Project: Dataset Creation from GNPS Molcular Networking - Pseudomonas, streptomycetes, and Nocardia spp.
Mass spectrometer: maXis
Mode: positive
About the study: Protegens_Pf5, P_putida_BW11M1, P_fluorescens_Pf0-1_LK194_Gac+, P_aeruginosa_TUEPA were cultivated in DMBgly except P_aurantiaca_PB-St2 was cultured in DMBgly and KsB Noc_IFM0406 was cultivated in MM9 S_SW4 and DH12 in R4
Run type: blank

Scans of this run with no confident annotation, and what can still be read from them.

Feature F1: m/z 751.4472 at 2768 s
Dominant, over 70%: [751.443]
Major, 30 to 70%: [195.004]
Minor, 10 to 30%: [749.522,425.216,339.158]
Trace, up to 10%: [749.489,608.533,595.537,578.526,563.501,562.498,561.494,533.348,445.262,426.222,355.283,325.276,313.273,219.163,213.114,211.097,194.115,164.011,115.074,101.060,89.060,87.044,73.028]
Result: Fragments with one fitting formula: 89.060 C4H9O2+, 87.044 C4H7O2+, 73.028 C3H5O2+.

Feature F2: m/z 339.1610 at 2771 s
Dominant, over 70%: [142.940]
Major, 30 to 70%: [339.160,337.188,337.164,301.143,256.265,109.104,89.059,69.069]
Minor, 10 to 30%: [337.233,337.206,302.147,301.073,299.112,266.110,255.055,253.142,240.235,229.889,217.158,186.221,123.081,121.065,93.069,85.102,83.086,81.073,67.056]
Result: Fragments with one fitting formula: 123.081 C8H11O+, 89.059 C4H9O2+, 85.102 C6H13+, 83.086 C6H11+, 69.069 C5H9+.

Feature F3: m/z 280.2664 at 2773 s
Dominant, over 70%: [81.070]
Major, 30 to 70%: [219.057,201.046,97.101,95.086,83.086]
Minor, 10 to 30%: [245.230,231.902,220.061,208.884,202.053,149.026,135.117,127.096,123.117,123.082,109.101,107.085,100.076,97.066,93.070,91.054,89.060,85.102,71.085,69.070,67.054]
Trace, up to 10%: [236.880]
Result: Neutral losses: H2O + NH3 to 245.230. Fragments with one fitting formula: 123.082 C8H11O+, 97.066 C6H9O+, 71.085 C5H11+, 69.070 C5H9+, 67.054 C5H7+.

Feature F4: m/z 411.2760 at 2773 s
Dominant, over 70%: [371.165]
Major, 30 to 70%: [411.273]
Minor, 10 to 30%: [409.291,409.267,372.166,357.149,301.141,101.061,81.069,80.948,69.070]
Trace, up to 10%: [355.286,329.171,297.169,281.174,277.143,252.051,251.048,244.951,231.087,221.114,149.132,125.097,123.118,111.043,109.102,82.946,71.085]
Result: Fragments with one fitting formula: 125.097 C8H13O+, 101.061 C5H9O2+, 71.085 C5H11+, 69.070 C5H9+.

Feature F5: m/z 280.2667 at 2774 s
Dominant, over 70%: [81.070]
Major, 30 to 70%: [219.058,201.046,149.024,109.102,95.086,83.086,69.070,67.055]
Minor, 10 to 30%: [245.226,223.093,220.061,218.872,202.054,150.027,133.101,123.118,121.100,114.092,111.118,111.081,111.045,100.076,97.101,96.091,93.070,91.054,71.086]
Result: Fragments with one fitting formula: 71.086 C5H11+, 69.070 C5H9+, 67.055 C5H7+.

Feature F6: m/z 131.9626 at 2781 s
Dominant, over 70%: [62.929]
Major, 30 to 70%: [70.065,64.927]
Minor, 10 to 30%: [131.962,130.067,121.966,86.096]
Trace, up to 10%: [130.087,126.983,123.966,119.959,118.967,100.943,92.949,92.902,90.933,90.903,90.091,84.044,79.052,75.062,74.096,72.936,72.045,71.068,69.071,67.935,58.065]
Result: Likely inorganic or metal-containing ion. Confidence 0.80.

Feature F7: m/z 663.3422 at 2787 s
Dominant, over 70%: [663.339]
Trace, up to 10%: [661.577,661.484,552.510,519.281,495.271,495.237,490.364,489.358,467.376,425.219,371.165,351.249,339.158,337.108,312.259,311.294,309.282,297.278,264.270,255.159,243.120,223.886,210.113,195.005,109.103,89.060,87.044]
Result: Fragments with one fitting formula: 89.060 C4H9O2+, 87.044 C4H7O2+.

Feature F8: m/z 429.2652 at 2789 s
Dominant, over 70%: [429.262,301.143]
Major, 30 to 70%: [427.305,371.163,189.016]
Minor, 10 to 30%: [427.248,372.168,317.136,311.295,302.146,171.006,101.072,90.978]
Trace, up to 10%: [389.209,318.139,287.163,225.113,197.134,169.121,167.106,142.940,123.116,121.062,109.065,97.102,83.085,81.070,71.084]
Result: Fragments with one fitting formula: 109.065 C7H9O+, 101.072 C4H9N2O+, 97.102 C7H13+, 83.085 C6H11+, 81.070 C6H9+.
